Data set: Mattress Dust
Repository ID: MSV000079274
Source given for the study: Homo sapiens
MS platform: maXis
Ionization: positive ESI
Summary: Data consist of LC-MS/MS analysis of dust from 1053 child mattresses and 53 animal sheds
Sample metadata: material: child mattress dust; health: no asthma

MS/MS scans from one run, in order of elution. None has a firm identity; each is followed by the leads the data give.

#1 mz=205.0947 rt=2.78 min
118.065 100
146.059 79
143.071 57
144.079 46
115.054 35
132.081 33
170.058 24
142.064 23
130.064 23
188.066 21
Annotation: [M+H]+ of C11H12N2O2, probably Tryptophan, NC(Cc1c[nH]c2ccccc12)C(=O)O. Class: Indoles and derivatives. Confidence 0.72.
Peak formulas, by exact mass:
146.059: C9H8NO+ (loss of C2H5NO)
144.079: C10H10N+ (loss of CH3NO2)
142.064: C10H8N+ (loss of CH5NO2)
132.081: C9H10N+ from *Cc1c[nH]c2ccccc12
130.064: C9H8N+ indolylmethyl (quinolinium)
118.065: C8H8N+ from *c1c[nH]c2ccccc12
115.054: C9H7+ (loss of C2H6N2O2)
Structure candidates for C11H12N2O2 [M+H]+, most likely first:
Tryptophan, NC(Cc1c[nH]c2ccccc12)C(=O)O, p=72%
something else, p=28%

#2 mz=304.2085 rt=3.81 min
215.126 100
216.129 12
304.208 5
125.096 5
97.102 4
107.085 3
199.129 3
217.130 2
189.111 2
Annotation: C15H30NO5+; most likely C15H30NO5 as [M]+. No structure assigned. Confidence 0.79.
Peak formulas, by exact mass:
304.208: C15H30NO5+ precursor
215.126: C11H19O4+ (loss of C4H11NO)
125.096: C8H13O+ (loss of C7H17NO4)
Structure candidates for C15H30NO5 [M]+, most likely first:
C[N+](C)(CCO)CCOC(=O)CCCCCCCC(=O)O (in silico), p=18%
something else, p=82%

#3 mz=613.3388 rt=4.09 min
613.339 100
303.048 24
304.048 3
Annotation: [M+Na]+ of C26H54O14; best candidate, uncertain: HO-PEG13-OH, OCCOCCOCCOCCOCCOCCOCCOCCOCCOCCOCCOCCOCCO. Class: Organooxygen compounds. This ion alone may not settle the call. Confidence 0.69.

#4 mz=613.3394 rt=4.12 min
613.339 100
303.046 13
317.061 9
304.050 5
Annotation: Composition C26H54NaO14+; not identified further. This ion alone may not settle the call.

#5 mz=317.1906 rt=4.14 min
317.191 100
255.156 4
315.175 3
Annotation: Ion formula probably C14H30NaO6+. Possibly formed in the source. Confidence 0.56.
Peak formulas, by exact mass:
317.191: C14H30NaO6+ precursor
255.156: C12H24NaO4+ (loss of C2H6O2)

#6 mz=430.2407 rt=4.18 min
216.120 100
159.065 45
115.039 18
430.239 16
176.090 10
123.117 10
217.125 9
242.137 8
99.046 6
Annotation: Composition C21H36NO8+; not identified further. Much of the strong signal is not assigned to this ion.

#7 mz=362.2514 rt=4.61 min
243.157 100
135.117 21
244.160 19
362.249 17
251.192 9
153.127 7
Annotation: Ion formula probably C18H36NO6+. This ion alone may not settle the call. Confidence 0.58.
Peak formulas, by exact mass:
362.249: C18H36NO6+ precursor
243.157: C13H23O4+ (loss of C5H13NO2)
153.127: C10H17O+
135.117: C10H15+

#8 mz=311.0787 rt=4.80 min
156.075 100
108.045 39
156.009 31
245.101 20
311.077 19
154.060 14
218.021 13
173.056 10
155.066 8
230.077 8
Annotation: [M+H]+ of C12H14N4O4S, probably Sulfadimethoxine, COc1cc(NS(=O)(=O)c2ccc(N)cc2)nc(OC)n1. Confidence 0.78.
Peak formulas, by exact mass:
311.077: C12H15N4O4S+ precursor
245.101: C12H13N4O2+ (loss of H2O2S)
173.056: C6H9N2O4+ (loss of C6H6N2S)
156.075: C6H10N3O2+ from *Nc1cc(OC)nc(OC)n1
154.060: C6H8N3O2+ from *Nc1cc(OC)nc(OC)n1
108.045: C6H6NO+
Structure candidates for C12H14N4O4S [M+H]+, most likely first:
Sulfadimethoxine, COc1cc(NS(=O)(=O)c2ccc(N)cc2)nc(OC)n1, p=78%
sulphamoprine, COc1cc(OC)nc(NS(=O)(=O)c2ccc(N)cc2)n1, p=9%
Sulfadoxine, COc1ncnc(NS(=O)(=O)c2ccc(N)cc2)c1OC, p=5%
something else, p=8%
